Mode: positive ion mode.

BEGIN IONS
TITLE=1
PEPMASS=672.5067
507.4019 10 C31H55O5+
467.3780 6
314.2742 15
313.2737 100 C19H37O3+
275.1503 8 C13H23O6+
269.1734 16 C15H25O4+
229.1435 24 C12H21O4+
165.1269 50 C11H17O+
155.1082 6
149.1322 8 C11H17+
131.0758 8
125.0946 7
109.1006 19 C8H13+
95.0858 9 C7H11+
END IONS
Best ion formula, uncertain: C37H70NO9+. Estimated probability 0.60. Retention 15.4 min.

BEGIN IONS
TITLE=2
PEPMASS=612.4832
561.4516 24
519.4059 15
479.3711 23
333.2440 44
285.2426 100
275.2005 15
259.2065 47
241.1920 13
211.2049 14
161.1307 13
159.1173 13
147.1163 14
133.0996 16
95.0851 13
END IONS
Low-mass fragments fit 159.1173 C12H15+, 95.0851 C7H11+. Retention 15.2 min.

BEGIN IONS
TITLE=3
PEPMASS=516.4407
465.4118 100
173.1321 47 C13H17+
163.1491 73 C12H19+
161.1350 55
149.1320 97 C11H17+
147.1170 68 C11H15+
137.1323 90 C10H17+
135.1190 52
133.1020 79 C10H13+
121.1006 88 C9H13+
109.1019 61 C8H13+
107.0860 62 C8H11+
95.0850 76 C7H11+
81.0690 96 C6H9+
END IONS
Best ion formula, uncertain: C33H58NO3+. Estimated probability 0.50. Retention 15.5 min.

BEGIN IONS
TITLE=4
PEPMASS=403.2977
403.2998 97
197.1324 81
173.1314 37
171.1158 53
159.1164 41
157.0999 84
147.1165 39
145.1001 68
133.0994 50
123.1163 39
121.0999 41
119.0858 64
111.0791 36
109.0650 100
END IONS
Low-mass fragments fit 159.1164 C12H15+, 147.1165 C11H15+, 119.0858 C9H11+. Retention 14.9 min.

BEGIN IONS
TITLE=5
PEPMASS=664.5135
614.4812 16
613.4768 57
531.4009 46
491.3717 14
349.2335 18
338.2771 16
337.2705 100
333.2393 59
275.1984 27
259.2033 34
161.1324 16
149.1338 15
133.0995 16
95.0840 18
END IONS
Low-mass fragments fit 161.1324 C12H17+. Retention 15.6 min.

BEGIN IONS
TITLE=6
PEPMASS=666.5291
631.4975 13 C39H67O6+ (H2O + NH3 lost)
613.4843 16 C39H65O5+ (2 H2O + NH3 lost)
532.4061 22
531.4038 100
492.3739 11
491.3741 55 C30H51O5+
351.2532 29 C21H35O4+
337.2741 58 C21H37O3+
277.2162 9 C18H29O2+
269.1734 13 C15H25O4+
229.1432 18 C12H21O4+
109.1013 11 C8H13+
95.0847 10 C7H11+
81.0722 9
END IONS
Best ion formula, uncertain: C39H72NO7+. Estimated probability 0.65. Retention 15.3 min.

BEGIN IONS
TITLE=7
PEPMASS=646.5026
612.4664 20
611.4633 70 C39H63O5+ (H2O + NH3 lost)
593.4565 13 C39H61O4+ (2 H2O + NH3 lost)
351.2165 15 C20H31O5+
336.2614 12
335.2588 100 C21H35O3+
333.2418 65 C21H33O3+
277.1795 36 C17H25O3+
261.2207 14 C18H29O+
259.2053 56 C18H27O+
241.1962 15 C18H25+
159.1163 11 C12H15+
147.1161 13 C11H15+
133.1010 11 C10H13+
END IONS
Best ion formula, uncertain: C39H68NO6+. Retention 15.0 min.

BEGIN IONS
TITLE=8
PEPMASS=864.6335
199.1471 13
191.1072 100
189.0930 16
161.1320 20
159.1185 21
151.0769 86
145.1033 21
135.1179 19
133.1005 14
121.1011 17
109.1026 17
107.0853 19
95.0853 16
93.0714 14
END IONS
Low-mass fragments fit 135.1179 C10H15+, 121.1011 C9H13+, 107.0853 C8H11+, 95.0853 C7H11+. Retention 15.4 min.

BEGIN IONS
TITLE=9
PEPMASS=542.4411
508.4070 15
507.4046 68 C31H55O5+ (H2O + NH3 lost)
314.2762 9
313.2735 68 C19H37O3+
270.1785 9
269.1753 100 C15H25O4+
195.1386 8 C12H19O2+
149.1318 9 C11H17+
81.0696 3
END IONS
Best ion formula, uncertain: C31H60NO6+. Retention 15.0 min.

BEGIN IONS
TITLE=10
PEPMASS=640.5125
605.4708 9
587.4647 19 C37H63O5+ (2 H2O + NH3 lost)
537.4137 9 C32H57O6+
468.3804 20
467.3738 100 C28H51O5+
349.2376 29 C21H33O4+
331.2260 8 C21H31O3+
313.2739 85 C19H37O3+
281.1736 13 C16H25O4+
275.1994 33 C18H27O2+
229.1430 17 C12H21O4+
227.1232 10
121.1011 10 C9H13+
109.1021 15 C8H13+
END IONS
Best ion formula, uncertain: C37H70NO7+. Retention 15.3 min.

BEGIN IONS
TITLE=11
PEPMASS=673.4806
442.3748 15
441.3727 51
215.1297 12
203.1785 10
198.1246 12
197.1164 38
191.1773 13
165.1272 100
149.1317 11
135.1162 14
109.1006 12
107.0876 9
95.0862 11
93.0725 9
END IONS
Low-mass fragments fit 95.0862 C7H11+. Retention 15.2 min.

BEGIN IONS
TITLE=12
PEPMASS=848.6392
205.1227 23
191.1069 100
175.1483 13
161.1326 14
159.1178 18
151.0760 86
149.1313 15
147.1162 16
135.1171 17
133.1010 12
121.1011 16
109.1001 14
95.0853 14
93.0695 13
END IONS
Low-mass fragments fit 161.1326 C12H17+, 159.1178 C12H15+, 135.1171 C10H15+, 133.1010 C10H13+, 121.1011 C9H13+, 95.0853 C7H11+, 93.0695 C7H9+. Retention 15.2 min.

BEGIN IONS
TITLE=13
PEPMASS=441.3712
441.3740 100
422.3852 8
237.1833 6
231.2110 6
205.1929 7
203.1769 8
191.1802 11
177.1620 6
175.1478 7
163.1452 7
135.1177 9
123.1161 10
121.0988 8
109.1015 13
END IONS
The ion is C30H49O2+. Retention 15.6 min.

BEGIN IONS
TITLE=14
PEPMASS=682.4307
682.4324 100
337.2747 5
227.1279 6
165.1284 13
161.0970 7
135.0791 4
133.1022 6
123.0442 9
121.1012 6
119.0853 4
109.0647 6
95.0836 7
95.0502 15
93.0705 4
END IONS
Low-mass fragments fit 165.1284 C11H17O+, 133.1022 C10H13+, 121.1012 C9H13+, 119.0853 C9H11+, 95.0502 C6H7O+, 93.0705 C7H9+. Retention 15.1 min.

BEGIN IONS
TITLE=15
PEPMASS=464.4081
464.4098 8 C29H54NO3+ (precursor)
447.3850 21 C29H51O3+ (NH3 lost)
430.3755 5
429.3737 27 C29H49O2+ (H2O + NH3 lost)
413.3743 19
412.3710 100 C29H48O+•
411.3608 12 C29H47O+ (2 H2O + NH3 lost)
397.3453 14 C28H45O+ (CH9NO2 lost)
394.3554 11
393.3523 9 C29H45+ (H9NO3 lost)
384.3380 5
181.0866 5 C10H13O3+
169.0875 8
95.0848 8 C7H11+
END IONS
Likely formula C29H50O3 ([M+NH4]+, ion C29H54NO3+). Estimated probability 0.85. Retention 15.1 min.

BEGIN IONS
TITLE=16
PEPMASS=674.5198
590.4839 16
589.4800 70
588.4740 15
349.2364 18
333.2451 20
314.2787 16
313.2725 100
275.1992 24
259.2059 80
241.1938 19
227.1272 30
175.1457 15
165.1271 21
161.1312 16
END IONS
Unassigned. Retention 14.7 min.

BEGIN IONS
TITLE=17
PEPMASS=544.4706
203.1785 50 C15H23+
163.1491 50 C12H19+
161.1326 53 C12H17+
149.1329 66 C11H17+
147.1169 44 C11H15+
137.1321 53 C10H17+
135.1177 61 C10H15+
133.1014 50 C10H13+
123.1173 50 C9H15+
121.1020 51 C9H13+
109.1006 54 C8H13+
107.0855 43 C8H11+
95.0866 100 C7H11+
81.0703 57 C6H9+
END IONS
Likely formula C35H58O3 ([M+NH4]+, ion C35H62NO3+). Estimated probability 0.80. Retention 15.5 min.

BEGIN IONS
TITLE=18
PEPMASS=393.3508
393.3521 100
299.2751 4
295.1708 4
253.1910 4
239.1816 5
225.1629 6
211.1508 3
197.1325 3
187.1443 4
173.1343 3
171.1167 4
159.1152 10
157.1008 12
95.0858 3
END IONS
Best ion formula, uncertain: C29H45+. A better scan would help confirm this. Retention 15.0 min.

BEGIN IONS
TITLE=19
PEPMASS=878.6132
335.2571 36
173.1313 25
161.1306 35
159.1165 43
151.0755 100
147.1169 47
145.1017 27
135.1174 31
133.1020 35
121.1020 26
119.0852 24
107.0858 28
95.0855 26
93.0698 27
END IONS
Low-mass fragments fit 159.1165 C12H15+, 147.1169 C11H15+, 145.1017 C11H13+, 135.1174 C10H15+, 133.1020 C10H13+, 121.1020 C9H13+, 119.0852 C9H11+, 107.0858 C8H11+, 95.0855 C7H11+, 93.0698 C7H9+. Retention 14.8 min.

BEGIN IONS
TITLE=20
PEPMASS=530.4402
496.4093 13
495.4048 63 C30H55O5+ (H2O + NH3 lost)
314.2758 9
313.2729 86 C19H37O3+
313.1770 4
258.1783 9
257.1752 100 C14H25O4+
201.1512 3
147.1178 4
95.0859 4
END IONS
Best ion formula, uncertain: C30H60NO6+. Retention 15.0 min.

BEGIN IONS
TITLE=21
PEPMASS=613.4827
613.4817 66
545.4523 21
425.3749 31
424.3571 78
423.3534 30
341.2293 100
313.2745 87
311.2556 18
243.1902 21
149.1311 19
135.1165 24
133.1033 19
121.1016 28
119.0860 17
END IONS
Best ion formula, uncertain: C39H65O5+. Retention 15.4 min.

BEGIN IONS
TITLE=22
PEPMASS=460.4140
460.4162 33 C30H54NO2+ (precursor)
444.3954 6
443.3867 37 C30H51O2+ (NH3 lost)
442.3813 16 C30H50O2+•
426.3850 6
425.3774 43 C30H49O+ (H2O + NH3 lost)
408.3732 6
407.3680 24 C30H47+ (2 H2O + NH3 lost)
272.2474 12
271.2428 100 C20H31+
177.1642 4 C13H21+
163.1478 4 C12H19+
135.1167 8 C10H15+
109.1024 7 C8H13+
END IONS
The ion is C30H54NO2+. A better scan would help confirm this. Estimated probability 0.98. Retention 15.6 min.

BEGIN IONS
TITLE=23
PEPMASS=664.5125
629.4766 14 C39H65O6+ (H2O + NH3 lost)
611.4648 25 C39H63O5+ (2 H2O + NH3 lost)
571.4323 30 C36H59O5+ (C3H11NO2 lost)
532.4060 10
531.4023 53 C33H55O5+
491.3730 21 C30H51O5+
349.2343 29
338.2752 14
337.2720 100 C21H37O3+
275.2007 34 C18H27O2+
269.1714 11
257.1891 11 C18H25O+
133.0998 11
95.0857 9 C7H11+
END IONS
Best ion formula, uncertain: C39H70NO7+. Retention 14.7 min.

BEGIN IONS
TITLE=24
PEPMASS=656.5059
621.4720 18 C37H65O7+ (H2O + NH3 lost)
605.4786 11
587.4600 32
409.3329 13 C25H45O4+
383.2400 14 C21H35O6+
349.2362 55 C21H33O4+
313.2737 100 C19H37O3+
275.2005 34 C18H27O2+
267.1612 17
227.1289 26 C12H19O4+
181.1223 22 C11H17O2+
147.1162 17 C11H15+
109.1026 11
95.0851 15 C7H11+
END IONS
Likely formula C37H66O8 ([M+NH4]+, ion C37H70NO8+). Estimated probability 0.82. Retention 15.3 min.

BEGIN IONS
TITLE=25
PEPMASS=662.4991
611.4670 44
490.3593 16
489.3578 100 C28H50NaO5+
349.2357 20
335.2580 94
333.2422 38
275.1989 15
261.2204 15
259.2056 29 C18H27O+
147.1164 13 C11H15+
133.1022 13 C10H13+
121.1006 23 C9H13+
119.0848 12 C9H11+
109.1004 19 C8H13+
END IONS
Best ion formula, uncertain: C37H69NNaO7+. This ion alone may not settle the call. Estimated probability 0.67. Retention 14.8 min.

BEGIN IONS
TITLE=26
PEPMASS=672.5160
483.3705 15
442.3765 25
441.3731 86 C30H49O2+
407.3708 33
399.2378 20 C24H33NO4+•
325.2877 14 C24H37+
313.2676 16
227.1300 23 C15H17NO+•
215.1245 16
197.1168 48 C11H17O3+
191.1830 22
165.1267 100 C11H17O+
149.1320 15 C11H17+
109.1008 15 C8H13+
END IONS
Best ion formula, uncertain: C41H70NO6+. Estimated probability 0.58. Retention 15.1 min.

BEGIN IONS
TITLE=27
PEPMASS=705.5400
608.5250 29
591.5035 35
573.4796 37
371.1827 18
335.2555 58 C21H35O3+
313.2728 100 C19H37O3+
313.1781 19
311.1639 55
295.1631 24
293.1531 47
261.2210 33 C18H29O+
235.2051 26 C16H27O+
229.0975 23 C11H18O3P+
171.0802 21 C12H11O+
END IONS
Best ion formula, uncertain: C39H78O8P+. Estimated probability 0.58. Retention 15.4 min.
Ranked candidates for C39H77O8P [M+H]+: 38% CCCCCCCCCCCCCCCC(=O)OCC(COP(=O)(O)OCCCC)OC(=O)CCCCCCCCCCCCCCC | 62% something else

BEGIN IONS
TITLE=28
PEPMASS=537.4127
520.4077 25
519.4045 100 C32H55O5+ (H2O lost)
314.2724 8
313.2733 83 C19H37O3+
282.1788 8
281.1743 95 C16H25O4+
207.1386 32 C13H19O2+
189.1301 9
171.1149 13
161.1288 7
147.1152 15
109.0985 7
95.0877 6
93.0702 9 C7H9+
END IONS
Best ion formula, uncertain: C32H57O6+. Retention 15.1 min.

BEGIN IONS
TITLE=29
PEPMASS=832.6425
205.1243 22
203.1809 15 C15H23+
191.1071 100 C12H15O2+
189.1653 13
175.1487 12 C13H19+
161.1336 15 C12H17+
151.0757 75 C9H11O2+
149.1333 13 C11H17+
147.1171 17 C11H15+
135.1174 20 C10H15+
121.1009 13 C9H13+
109.1003 15 C8H13+
95.0854 13 C7H11+
93.0699 11 C7H9+
END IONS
Best ion formula, uncertain: C53H86NO6+. Estimated probability 0.61. Retention 15.4 min.

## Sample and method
Species: Euphorbia cyparissias
Mass spectrometer: Maxis II q-TOF
Preparation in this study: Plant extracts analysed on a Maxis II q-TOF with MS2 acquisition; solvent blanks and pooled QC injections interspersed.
Study: Various plant parts
